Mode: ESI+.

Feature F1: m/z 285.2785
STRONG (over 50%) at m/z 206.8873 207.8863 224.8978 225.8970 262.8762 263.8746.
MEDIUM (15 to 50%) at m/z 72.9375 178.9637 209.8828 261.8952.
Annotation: Ion formula probably C18H37O2+. Some main peaks are unassigned, so the spectrum may be mixed. Retention time: 0.2 min.

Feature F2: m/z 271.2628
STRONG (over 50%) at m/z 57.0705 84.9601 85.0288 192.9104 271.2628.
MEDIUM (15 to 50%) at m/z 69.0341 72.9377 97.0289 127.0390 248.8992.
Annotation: Ion C17H35O2+, likely [M+H]+ of C17H34O2; structure open. Some main peaks are unassigned, so the spectrum may be mixed. Retention time: 0.2 min.

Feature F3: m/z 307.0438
STRONG (over 50%) at m/z 307.0431 [C10H12KN4O5+ (precursor)].
MEDIUM (15 to 50%) at m/z 175.0014 [C5H4KN4O+].
WEAK (up to 15%) at m/z 70.0654 [C4H8N+] 76.0219 84.0448 [C4H6NO+] 104.1072 130.0499 [C5H8NO3+] 158.9223 175.1183 185.9595.
Annotation: [M+K]+ of C10H12N4O5, probably Inosine, O=c1nc[nH]c2c1ncn2C1OC(CO)C(O)C1O. Another ion of the same compound would help confirm this. Estimated probability 0.75. Retention time: 0.3 min.

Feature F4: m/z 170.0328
STRONG (over 50%) at m/z 152.0216 [C4H7KN3O+ (loss of H2O)] 170.0322 [C4H9KN3O2+ (precursor)].
MEDIUM (15 to 50%) at m/z 119.0302 147.0245 151.0474.
WEAK (up to 15%) at m/z 109.0761 110.0717 124.0866 128.0194 154.0202.
Annotation: Tentatively Creatine, CN(CC(=O)O)C(=N)N (C4H9N3O2, [M+K]+). Another ion of the same compound would help confirm this. Estimated probability 0.51. Retention time: 0.3 min.

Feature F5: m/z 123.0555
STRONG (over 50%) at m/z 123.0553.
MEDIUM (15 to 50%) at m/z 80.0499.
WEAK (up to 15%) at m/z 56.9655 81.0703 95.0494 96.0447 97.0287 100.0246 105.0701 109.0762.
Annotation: Ion formula probably C6H7N2O+. This scan alone may not settle the call. Retention time: 0.2 min.

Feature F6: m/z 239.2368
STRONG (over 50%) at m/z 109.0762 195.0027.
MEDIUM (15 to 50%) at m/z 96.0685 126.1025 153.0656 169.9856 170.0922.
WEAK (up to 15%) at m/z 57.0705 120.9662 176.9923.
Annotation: Ion formula C16H31O+; adduct and structure open. This scan alone may not settle the call. Some main peaks are unassigned, so the spectrum may be mixed. Retention time: 0.2 min.

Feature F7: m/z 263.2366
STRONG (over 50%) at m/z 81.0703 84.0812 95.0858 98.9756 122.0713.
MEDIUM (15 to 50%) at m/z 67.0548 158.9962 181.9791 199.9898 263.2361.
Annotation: Small ions: 95.0858 C7H11+, 81.0703 C6H9+, 67.0548 C5H7+. Formula: undetermined. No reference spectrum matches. Retention time: 0.2 min.

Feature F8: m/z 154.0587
STRONG (over 50%) at m/z 136.0480 [C4H7N3NaO+ (loss of H2O)].
MEDIUM (15 to 50%) at m/z 110.0714.
WEAK (up to 15%) at m/z 74.0969 95.0605 130.0165 130.0632 137.0521 154.0588 [C4H9N3NaO2+ (precursor)].
Annotation: [M+Na]+ of C4H9N3O2, probably Creatine, CN(CC(=O)O)C(=N)N. Likely class: Carboxylic acids and derivatives. Another ion of the same compound would help confirm this. Estimated probability 0.74. Retention time: 0.3 min.

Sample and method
Source: Mus musculus
Mass spectrometer: Q Exactive Plus
Study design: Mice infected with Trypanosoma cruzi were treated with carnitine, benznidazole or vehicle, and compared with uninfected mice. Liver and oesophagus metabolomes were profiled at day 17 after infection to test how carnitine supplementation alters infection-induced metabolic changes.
Treatment: infected, benznidazole
Strain: C3H/HeJ
Health: acute Chagas disease
Method: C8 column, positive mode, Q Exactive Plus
Material: oesophagus
Time: 17 days after infection
Study: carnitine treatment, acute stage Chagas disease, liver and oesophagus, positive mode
